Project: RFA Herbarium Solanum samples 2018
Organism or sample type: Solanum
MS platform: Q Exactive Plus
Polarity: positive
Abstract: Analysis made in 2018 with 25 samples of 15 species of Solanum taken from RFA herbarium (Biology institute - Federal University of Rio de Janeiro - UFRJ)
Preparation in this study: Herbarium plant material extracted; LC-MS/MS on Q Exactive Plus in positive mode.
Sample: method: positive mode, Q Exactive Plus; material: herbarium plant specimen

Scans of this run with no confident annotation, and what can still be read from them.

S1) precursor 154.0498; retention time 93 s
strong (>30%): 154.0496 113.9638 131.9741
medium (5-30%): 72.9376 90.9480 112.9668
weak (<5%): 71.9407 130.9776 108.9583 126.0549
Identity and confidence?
Best ion formula, uncertain: C7H8NO3+. Possibly formed in the source.

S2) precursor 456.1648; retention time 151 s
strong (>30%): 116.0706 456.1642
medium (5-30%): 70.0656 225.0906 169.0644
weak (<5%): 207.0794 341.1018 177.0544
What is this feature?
Best ion formula, uncertain: C24H26NO8+. Estimated probability 0.73.
Annotated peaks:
456.1642 = precursor
225.0906 = C15H13O2+
207.0794 = C15H11O+
169.0644 = C12H9O+
116.0706 = C5H10NO2+
70.0656 = C4H8N+

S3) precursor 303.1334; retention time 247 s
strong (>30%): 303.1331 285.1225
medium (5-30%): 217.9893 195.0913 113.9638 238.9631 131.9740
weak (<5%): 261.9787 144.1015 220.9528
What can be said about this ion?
Ion C16H19N2O4+, likely [M+H]+ of C16H18N2O4; structure open. Estimated probability 0.80.
Annotated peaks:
303.1331 = precursor
285.1225 = C16H17N2O3+ (H2O lost)
195.0913 = C13H11N2+ (C3H8O4 lost)
144.1015 = C7H14NO2+ (C9H5NO2 lost)

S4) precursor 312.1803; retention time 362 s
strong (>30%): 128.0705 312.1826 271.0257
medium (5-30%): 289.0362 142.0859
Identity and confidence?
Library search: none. No confident formula. Fragments with one fitting formula: 142.0859 C7H12NO2+, 128.0705 C6H10NO2+.

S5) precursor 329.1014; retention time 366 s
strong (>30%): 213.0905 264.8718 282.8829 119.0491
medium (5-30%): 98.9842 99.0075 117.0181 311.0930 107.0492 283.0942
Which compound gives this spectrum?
Best ion formula, uncertain: C18H17O6+. Estimated probability 0.78.
Annotated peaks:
213.0905 = C14H13O2+ (C4H4O4 lost)
119.0491 = C8H7O+
117.0181 = C4H5O4+
107.0492 = C7H7O+
99.0075 = C4H3O3+

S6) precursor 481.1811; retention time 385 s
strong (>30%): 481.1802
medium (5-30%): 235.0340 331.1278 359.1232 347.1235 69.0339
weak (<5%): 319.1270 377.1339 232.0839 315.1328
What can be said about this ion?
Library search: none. Tentative formulas, best first: C22H29N2O10+, score 0.68. Top candidate: [M+H]+ of C22H28N2O10. Assuming C22H29N2O10+: fragments: 377.1339 C18H21N2O7+, 359.1232 C18H19N2O6+, 347.1235 C17H19N2O6+, 331.1278 C17H19N2O5+, 315.1328 C17H19N2O4+, 235.0340 C10H7N2O5+, 69.0339 C4H5O+.

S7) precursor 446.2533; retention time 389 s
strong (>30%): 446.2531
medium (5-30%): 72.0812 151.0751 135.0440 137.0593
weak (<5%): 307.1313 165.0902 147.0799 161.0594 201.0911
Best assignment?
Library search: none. No confident formula. Fragments with one fitting formula: 151.0751 C9H11O2+, 147.0799 C10H11O+.

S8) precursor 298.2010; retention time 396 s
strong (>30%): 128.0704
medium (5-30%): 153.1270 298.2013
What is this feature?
Ion C16H28NO4+, likely [M+H]+ of C16H27NO4; structure open. Estimated probability 0.80.
Annotated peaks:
298.2013 = precursor
153.1270 = C10H17O+ (C6H11NO3 lost)
128.0704 = C6H10NO2+ (C10H18O2 lost)

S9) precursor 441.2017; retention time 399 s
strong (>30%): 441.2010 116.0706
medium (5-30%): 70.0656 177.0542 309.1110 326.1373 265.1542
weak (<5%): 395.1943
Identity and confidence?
Best ion formula, uncertain: C24H29N2O6+. Estimated probability 0.59.
Annotated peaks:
441.2010 = precursor
309.1110 = C19H17O4+ (C5H12N2O2 lost)
265.1542 = C14H21N2O3+ (C10H8O3 lost)
177.0542 = C10H9O3+
116.0706 = C5H10NO2+
70.0656 = C4H8N+

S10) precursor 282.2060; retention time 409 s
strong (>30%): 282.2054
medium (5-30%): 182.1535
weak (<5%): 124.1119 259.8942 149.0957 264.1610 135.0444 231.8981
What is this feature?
Ion C16H28NO3+, likely [M+H]+ of C16H27NO3; structure open. Estimated probability 0.82.
Annotated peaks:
282.2054 = precursor
182.1535 = C11H20NO+ (C5H8O2 lost)
149.0957 = C10H13O+ (C6H15NO2 lost)
124.1119 = C8H14N+ (C8H14O3 lost)

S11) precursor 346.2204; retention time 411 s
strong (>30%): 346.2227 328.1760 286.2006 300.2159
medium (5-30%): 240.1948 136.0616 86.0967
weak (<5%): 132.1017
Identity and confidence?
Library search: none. No confident formula. Losses from the precursor: CH2O2 to 300.2159, C2H4O2 to 286.2006. Fragments with one fitting formula: 136.0616 C5H6N5+, 86.0967 C5H12N+.

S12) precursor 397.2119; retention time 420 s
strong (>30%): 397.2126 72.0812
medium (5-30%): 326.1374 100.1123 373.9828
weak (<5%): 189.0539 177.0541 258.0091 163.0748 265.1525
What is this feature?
Ion C23H29N2O4+, likely [M+H]+ of C23H28N2O4; structure open. Estimated probability 0.75.
Annotated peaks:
397.2126 = precursor
326.1374 = C19H20NO4+ (C4H9N lost)
189.0539 = C11H9O3+
177.0541 = C10H9O3+
163.0748 = C10H11O2+
100.1123 = C6H14N+
72.0812 = C4H10N+

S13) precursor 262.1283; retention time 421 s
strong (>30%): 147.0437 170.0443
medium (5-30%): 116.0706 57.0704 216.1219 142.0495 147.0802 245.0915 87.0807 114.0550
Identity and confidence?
Ion C11H20NO6+, likely [M+H]+ of C11H19NO6; structure open. Estimated probability 0.84.
Annotated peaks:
216.1219 = C10H18NO4+ (CH2O2 lost)
147.0802 = C10H11O+ (CH9NO5 lost)
147.0437 = C9H7O2+ (C2H13NO4 lost)
142.0495 = C6H8NO3+ (C5H12O3 lost)
116.0706 = C5H10NO2+ (C6H10O4 lost)
114.0550 = C5H8NO2+ (C6H12O4 lost)
87.0807 = C5H11O+ (C6H9NO5 lost)
57.0704 = C4H9+

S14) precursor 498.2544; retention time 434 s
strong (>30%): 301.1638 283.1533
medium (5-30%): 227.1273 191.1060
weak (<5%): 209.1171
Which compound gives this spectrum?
Ion C21H40NO12+, likely [M+NH4]+ of C21H36O12; structure open. This scan alone may not settle the call. Estimated probability 0.90.
Annotated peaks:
301.1638 = C15H25O6+ (C6H15NO6 lost)
227.1273 = C12H19O4+
209.1171 = C12H17O3+
191.1060 = C12H15O2+

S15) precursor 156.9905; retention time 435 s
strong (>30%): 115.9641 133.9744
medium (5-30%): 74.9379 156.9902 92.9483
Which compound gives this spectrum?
Likely inorganic or metal-containing ion. Estimated probability 0.80.
